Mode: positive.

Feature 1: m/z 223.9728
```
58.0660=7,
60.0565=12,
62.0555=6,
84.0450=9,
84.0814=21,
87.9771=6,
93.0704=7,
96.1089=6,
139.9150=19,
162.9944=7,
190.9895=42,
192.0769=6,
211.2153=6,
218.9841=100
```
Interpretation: Not annotated. It comes off at 1.0 min.

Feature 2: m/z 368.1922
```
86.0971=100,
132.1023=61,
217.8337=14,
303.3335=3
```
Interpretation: Fragments with one fitting formula: 132.1023 C6H14NO2+, 86.0971 C5H12N+. Tentative formulas, best first: C15H30NO9+, score 0.78. It comes off at 1.2 min.

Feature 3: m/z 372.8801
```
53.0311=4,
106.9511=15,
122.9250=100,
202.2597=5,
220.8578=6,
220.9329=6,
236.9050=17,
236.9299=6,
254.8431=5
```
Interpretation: Reads as inorganic or metal-containing ion. Estimated probability 0.80. It comes off at 0.9 min.

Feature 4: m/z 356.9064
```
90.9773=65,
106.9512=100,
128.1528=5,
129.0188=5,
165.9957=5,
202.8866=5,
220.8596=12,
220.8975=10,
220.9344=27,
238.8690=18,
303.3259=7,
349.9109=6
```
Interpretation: Reads as inorganic or metal-containing ion. Estimated probability 0.80. It comes off at 0.9 min.

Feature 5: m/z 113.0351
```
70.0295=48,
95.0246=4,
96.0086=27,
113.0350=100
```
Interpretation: [M+H]+ of C4H4N2O2; probably Uracil, O=c1cc[nH]c(=O)[nH]1 or a near isomer. Likely class: Diazines. Estimated probability 0.80. It comes off at 1.2 min.
Annotated peaks: 113.0350 C4H5N2O2+ (precursor); 96.0086 C4H2NO2+ loss of NH3; 95.0246 C4H3N2O+ loss of H2O; 70.0295 C3H4NO+ loss of HNCO
Candidates for C4H4N2O2 [M+H]+, with the chance of each: 0.40 Uracil, O=c1cc[nH]c(=O)[nH]1; 0.60 other

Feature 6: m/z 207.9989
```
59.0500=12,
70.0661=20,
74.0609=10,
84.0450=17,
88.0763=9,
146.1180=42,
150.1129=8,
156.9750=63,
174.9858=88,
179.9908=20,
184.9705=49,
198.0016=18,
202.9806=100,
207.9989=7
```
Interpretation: Best ion formula, uncertain: C5H8KNNaO4+. This ion alone may not settle the call. Much of the strong signal is not assigned to this ion. It comes off at 1.0 min.

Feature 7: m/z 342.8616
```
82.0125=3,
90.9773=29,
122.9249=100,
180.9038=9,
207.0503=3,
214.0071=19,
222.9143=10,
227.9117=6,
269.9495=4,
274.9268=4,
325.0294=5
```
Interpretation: Reads as inorganic or metal-containing ion. Estimated probability 0.80. It comes off at 0.9 min.

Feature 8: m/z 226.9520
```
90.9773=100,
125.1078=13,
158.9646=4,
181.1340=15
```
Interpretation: Reads as salt cluster ion (C3H3O6Na4+). Estimated probability 0.97. It comes off at 1.0 min.

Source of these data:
Organism: Synechococcus elongatus
Acquired on: Q Exactive HF
Sample metadata: genotype: wild type; extract: 20% methanol; treatment: CutA protein flow injection
Dataset: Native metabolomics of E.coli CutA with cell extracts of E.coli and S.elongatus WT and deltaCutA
Tags: CutA, native metabolomics
Accession: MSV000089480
